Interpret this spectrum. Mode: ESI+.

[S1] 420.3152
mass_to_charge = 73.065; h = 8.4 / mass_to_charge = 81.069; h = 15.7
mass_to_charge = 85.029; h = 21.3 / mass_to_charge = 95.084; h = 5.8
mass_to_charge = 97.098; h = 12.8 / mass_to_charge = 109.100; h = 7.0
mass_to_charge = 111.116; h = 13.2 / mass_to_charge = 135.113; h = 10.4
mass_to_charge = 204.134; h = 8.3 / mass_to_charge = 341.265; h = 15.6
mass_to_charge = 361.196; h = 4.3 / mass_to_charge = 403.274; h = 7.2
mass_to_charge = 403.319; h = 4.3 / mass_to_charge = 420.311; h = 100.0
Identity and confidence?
Tentative composition C25H42NO4+. RT = 178 s.
Annotated peaks: 420.311: C25H42NO4+ precursor; 111.116: C8H15+; 109.100: C8H13+; 85.029: C4H5O2+; 81.069: C6H9+; 73.065: C4H9O+

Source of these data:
Instrument: 6560 Q-TOF LC/MS
Study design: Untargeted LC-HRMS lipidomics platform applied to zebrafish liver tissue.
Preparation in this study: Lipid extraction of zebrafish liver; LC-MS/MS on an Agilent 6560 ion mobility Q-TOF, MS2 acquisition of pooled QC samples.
Run type: pooled QC
Data set: Lipidomics of zebrafish liver tissues
Keywords: lipidomics
